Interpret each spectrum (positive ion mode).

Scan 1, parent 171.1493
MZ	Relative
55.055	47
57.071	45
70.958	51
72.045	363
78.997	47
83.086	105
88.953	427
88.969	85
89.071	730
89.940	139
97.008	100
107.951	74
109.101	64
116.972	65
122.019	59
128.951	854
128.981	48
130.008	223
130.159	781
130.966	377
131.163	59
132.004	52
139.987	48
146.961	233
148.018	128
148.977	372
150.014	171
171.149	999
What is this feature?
Best ion formula, uncertain: C9H19N2O+. The call may need more than this one scan. Some main peaks are unassigned, so the spectrum may be mixed. Retention 2750 s.

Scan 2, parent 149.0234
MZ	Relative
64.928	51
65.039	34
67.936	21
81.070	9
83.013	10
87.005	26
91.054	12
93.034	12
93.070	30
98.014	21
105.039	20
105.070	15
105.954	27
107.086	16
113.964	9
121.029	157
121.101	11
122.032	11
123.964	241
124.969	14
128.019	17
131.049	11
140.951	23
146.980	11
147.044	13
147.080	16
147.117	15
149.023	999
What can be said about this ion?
Best ion formula, uncertain: C8H5O3+. Possibly formed in the source. Retention 2750 s.

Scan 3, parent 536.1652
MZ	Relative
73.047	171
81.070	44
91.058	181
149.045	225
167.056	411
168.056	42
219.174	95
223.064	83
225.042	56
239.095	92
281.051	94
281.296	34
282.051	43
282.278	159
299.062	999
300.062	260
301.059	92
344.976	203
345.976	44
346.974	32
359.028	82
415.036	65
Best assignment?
Likely siloxane background ion. Confidence 0.95. Retention 2751 s.

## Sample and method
Organism or sample type: Nelumbo nucifera
Mass spectrometer: Q Exactive
Study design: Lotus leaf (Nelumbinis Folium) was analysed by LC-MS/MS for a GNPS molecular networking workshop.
This injection: material: leaf; method: Q Exactive
Project: Workshop molecular network
Tags: Lotus leaf (Nelumbinis Folium), GNPS
Accession: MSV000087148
